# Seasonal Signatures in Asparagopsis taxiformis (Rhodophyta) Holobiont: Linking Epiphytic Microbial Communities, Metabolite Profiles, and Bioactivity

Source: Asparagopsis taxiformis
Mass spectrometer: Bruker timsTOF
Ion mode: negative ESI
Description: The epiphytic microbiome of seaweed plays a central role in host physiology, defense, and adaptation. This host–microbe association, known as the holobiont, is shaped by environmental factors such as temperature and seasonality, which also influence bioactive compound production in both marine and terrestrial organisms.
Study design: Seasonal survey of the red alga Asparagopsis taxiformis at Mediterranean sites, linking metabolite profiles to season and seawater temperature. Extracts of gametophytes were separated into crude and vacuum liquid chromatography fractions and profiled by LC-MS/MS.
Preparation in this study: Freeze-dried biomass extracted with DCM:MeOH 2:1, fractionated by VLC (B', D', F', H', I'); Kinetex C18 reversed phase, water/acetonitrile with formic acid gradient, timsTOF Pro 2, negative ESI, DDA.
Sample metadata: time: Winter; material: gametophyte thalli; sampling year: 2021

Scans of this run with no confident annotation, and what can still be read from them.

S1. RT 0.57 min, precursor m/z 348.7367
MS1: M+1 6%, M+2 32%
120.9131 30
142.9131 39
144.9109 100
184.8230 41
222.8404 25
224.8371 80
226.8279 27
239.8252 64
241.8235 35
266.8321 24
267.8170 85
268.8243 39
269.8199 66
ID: Likely inorganic or metal-containing ion. (p = 0.80)

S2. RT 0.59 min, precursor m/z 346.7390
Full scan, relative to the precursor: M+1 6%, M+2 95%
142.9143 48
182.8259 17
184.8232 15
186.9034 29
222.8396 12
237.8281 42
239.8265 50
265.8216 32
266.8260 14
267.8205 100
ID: Likely inorganic or metal-containing ion. (p = 0.80)

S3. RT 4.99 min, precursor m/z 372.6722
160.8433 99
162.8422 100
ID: Likely inorganic or metal-containing ion. This scan alone may not settle the call. (p = 0.77)

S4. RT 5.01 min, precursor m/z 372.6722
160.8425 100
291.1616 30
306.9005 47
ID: Likely inorganic or metal-containing ion. This scan alone may not settle the call. (p = 0.78)

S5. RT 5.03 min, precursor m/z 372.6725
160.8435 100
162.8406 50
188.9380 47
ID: Likely inorganic or metal-containing ion. This scan alone may not settle the call. (p = 0.78)

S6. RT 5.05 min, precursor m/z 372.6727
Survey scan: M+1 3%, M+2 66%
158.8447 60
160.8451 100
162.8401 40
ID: Likely inorganic or metal-containing ion. This scan alone may not settle the call. (p = 0.78)

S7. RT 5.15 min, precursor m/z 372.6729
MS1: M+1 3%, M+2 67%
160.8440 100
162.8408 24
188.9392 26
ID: Likely inorganic or metal-containing ion. This scan alone may not settle the call. (p = 0.78)

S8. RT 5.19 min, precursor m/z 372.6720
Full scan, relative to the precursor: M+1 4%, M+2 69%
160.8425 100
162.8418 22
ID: Likely inorganic or metal-containing ion. This scan alone may not settle the call. (p = 0.78)

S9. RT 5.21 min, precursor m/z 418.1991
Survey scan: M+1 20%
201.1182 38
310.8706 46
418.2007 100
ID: Ion formula probably C22H24N7O2-. This scan alone may not settle the call.

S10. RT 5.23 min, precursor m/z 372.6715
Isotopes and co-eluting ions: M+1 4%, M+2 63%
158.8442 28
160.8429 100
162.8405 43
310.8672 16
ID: Likely inorganic or metal-containing ion. This scan alone may not settle the call. (p = 0.75)

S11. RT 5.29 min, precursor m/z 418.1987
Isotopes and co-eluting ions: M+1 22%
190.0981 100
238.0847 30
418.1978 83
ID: C22H24N7O2-; most likely C22H25N7O2 as [M-H]-. No structure assigned. This scan alone may not settle the call. (p = 0.71).
Fragment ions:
  m/z 418.1978 C22H24N7O2- precursor
  m/z 238.0847 C11H8N7-
  m/z 190.0981 C10H12N3O-
Possible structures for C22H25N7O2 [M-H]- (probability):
  28% Cn1cc(-c2[nH]c3cc(NC(=O)C(N)C4CCCCC4)cc4c3c2C=NNC4=O)cn1
  72% not listed

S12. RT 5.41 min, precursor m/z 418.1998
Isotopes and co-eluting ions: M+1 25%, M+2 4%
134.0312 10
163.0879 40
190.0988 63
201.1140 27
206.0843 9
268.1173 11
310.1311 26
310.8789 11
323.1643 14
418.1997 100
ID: C22H24N7O2-; most likely C22H25N7O2 as [M-H]-. No structure assigned. (p = 0.72).
Fragment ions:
  m/z 418.1997 C22H24N7O2- precursor
  m/z 323.1643 C19H21N3O2-•
  m/z 310.1311 C16H16N5O2-
  m/z 206.0843 C14H10N2-•
  m/z 201.1140 C11H13N4-
  m/z 190.0988 C10H12N3O-
  m/z 163.0879 C9H11N2O-

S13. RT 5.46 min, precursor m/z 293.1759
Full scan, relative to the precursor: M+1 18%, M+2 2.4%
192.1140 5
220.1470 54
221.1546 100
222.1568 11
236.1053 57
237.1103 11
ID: Tentatively CC(C)(C)C1=CC(O)(CCC(=O)O)C=C(C(C)(C)C)C1=O or a related isomer (C17H26O4, [M-H]-). Class: Prenol lipids. (p = 0.51).
Fragment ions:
  m/z 236.1053 C13H16O4-•
  m/z 221.1546 C14H21O2-
  m/z 220.1470 C14H20O2-•
Possible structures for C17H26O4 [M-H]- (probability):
  44% CC(C)(C)C1=CC(O)(CCC(=O)O)C=C(C(C)(C)C)C1=O
  10% 2-(3,5-ditert-butyl-4-hydroxyphenoxy)propanoic acid, CC(Oc1cc(C(C)(C)C)c(O)c(C(C)(C)C)c1)C(=O)O
  46% not listed

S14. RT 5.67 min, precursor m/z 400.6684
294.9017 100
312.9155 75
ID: Likely inorganic or metal-containing ion. This scan alone may not settle the call. (p = 0.78)

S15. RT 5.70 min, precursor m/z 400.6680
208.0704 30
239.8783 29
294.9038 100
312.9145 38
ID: Likely inorganic or metal-containing ion. This scan alone may not settle the call. (p = 0.78)
